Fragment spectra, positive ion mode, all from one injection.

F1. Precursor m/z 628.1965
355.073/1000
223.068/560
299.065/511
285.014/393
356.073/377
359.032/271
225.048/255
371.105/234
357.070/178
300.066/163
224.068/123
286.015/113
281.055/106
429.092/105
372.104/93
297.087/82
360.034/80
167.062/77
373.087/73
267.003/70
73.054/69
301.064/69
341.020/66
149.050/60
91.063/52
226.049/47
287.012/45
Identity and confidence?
Likely siloxane background ion. Estimated probability 0.95. tR 7.6 min.

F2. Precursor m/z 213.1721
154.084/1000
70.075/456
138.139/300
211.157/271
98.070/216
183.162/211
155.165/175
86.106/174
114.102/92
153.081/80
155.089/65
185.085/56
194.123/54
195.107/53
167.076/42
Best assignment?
Losses from the precursor: CH2O to 183.162, C2H5NO2 to 138.139. tR 3.2 min.

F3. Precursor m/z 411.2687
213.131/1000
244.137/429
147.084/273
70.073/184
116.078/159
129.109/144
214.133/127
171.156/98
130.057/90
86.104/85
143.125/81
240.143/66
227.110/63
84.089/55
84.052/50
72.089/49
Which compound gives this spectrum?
Ranked ion formulas (unconfirmed): C22H39N2O3S+, score 0.08. tR 2.6 min.

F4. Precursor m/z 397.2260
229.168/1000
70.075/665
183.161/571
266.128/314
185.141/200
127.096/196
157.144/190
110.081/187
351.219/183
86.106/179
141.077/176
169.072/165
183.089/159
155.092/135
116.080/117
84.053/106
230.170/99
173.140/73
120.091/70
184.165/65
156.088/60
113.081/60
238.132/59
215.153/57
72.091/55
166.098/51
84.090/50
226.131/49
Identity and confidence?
Losses from the precursor: CH2O2 to 351.219. Small ions: 116.080 C4H10N3O+, 113.081 C4H9N4+. tR 3.1 min.

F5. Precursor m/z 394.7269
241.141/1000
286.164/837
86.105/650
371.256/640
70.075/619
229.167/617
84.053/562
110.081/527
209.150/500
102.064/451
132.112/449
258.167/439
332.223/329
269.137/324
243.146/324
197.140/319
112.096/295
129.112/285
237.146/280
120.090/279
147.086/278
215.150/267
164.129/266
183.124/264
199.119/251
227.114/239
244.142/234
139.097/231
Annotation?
Small ions: 132.112 C5H14N3O+. tR 3.0 min.

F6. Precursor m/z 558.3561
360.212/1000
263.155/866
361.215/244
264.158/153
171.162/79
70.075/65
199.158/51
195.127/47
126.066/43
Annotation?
Ranked ion formulas (unconfirmed): C27H54NNaO7P+, score 0.15. tR 3.4 min.

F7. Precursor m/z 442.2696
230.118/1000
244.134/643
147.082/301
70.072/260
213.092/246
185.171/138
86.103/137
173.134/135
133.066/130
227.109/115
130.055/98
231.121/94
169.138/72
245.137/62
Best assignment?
Ion C20H36N5O6+, likely [M+H]+ of C20H35N5O6; structure open. A better scan would help confirm this. Estimated probability 0.89. tR 1.3 min.
Fragment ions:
- 133.066 C9H9O+
- 147.082 C10H11O+
- 173.134 C13H17+
- 213.092 C14H13O2+
- 227.109 C15H15O2+
- 230.118 C14H16NO2+
Chance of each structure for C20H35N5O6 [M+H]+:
- CCC(C)C(N)C(=O)NC(C(=O)N1CCCC1C(=O)NC(CC(N)=O)C(=O)O)C(C)C (in silico): 0.07
- CC(C)CC(N)C(=O)NC(C(=O)N1CCCC1C(=O)NC(CC(N)=O)C(=O)O)C(C)C (in silico): 0.03
- not listed: 0.90

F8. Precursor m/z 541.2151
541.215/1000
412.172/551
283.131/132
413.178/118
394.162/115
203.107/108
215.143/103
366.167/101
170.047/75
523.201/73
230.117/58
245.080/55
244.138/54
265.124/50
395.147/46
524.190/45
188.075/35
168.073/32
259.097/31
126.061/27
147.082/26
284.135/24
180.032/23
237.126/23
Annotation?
Ion formula probably C21H34N4NaO11+. Estimated probability 0.69. tR 1.5 min.
Fragment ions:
- 147.082 C10H11O+
- 203.107 C13H15O2+
- 265.124 C18H17O2+
- 523.201 C21H32N4NaO10+ loss of H2O
- 524.190 C21H31N3NaO11+ loss of NH3
- 541.215 C21H34N4NaO11+ precursor

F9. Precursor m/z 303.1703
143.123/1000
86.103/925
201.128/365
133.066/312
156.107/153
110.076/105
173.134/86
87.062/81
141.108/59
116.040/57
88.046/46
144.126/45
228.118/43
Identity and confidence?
Ion formula probably C12H23N4O5+. The call may need more than this one scan. Some main peaks are unassigned, so the spectrum may be mixed. tR 0.8 min.

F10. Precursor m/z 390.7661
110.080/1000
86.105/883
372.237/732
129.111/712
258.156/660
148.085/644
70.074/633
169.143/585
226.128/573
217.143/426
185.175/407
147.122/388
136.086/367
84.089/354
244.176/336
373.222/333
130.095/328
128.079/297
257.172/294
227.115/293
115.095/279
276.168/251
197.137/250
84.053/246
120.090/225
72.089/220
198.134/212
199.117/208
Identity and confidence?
Unknown. tR 2.9 min.

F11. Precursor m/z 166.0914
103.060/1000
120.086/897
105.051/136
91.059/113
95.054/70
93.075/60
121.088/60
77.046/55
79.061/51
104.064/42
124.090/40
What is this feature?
Losses from the precursor: CH2O2 to 120.086, C2H5NO2 to 91.059. tR 1.5 min.

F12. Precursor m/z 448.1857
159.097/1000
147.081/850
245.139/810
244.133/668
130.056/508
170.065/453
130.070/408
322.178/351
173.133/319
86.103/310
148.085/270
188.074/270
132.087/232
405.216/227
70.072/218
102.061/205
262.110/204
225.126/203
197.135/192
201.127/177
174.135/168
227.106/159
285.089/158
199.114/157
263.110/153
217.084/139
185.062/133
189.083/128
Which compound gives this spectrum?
Ion formula probably C20H26N5O7+. Estimated probability 0.71. tR 1.7 min.
Fragment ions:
- 147.081 C10H11O+
- 170.065 C4H12NO6+
- 173.133 C13H17+
- 174.135 C6H16N5O+
- 199.114 C14H15O+
- 201.127 C14H17O+
- 227.106 C15H15O2+
- 244.133 C15H18NO2+
- 285.089 C15H13N2O4+ loss of C5H13N3O3
- 322.178 C16H24N3O4+ loss of C4H2N2O3

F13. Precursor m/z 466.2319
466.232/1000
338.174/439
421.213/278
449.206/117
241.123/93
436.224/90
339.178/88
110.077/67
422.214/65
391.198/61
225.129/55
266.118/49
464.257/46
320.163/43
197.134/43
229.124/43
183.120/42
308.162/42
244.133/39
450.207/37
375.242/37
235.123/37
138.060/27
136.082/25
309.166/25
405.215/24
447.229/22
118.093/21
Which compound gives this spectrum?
Ion formula probably C19H33N5NaO7+. A better scan would help confirm this. tR 2.3 min.

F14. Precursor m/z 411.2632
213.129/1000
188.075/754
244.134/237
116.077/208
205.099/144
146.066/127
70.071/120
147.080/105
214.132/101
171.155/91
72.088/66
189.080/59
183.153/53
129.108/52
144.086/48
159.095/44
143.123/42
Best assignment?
Ion formula probably C25H35N2O3+. Estimated probability 0.61. tR 1.5 min.
Fragment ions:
- 147.080 C10H11O+
- 213.129 C15H17O+ loss of C10H18N2O2
- 244.134 C15H18NO2+ loss of C10H17NO

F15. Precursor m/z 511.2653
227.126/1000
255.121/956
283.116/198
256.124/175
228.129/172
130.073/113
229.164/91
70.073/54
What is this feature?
Unassigned. tR 4.1 min.

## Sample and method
Organism or sample type: Staphylococcus aureus
Instrument: maXis
Preparation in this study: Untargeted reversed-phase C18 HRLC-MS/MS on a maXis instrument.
Medium: RPMI
Method: RP-C18 untargeted LC-MS/MS, maXis
Dataset: UCSD U01 iARM Set01 COM01 RPMI Metabolomics Untargeted RP-C18
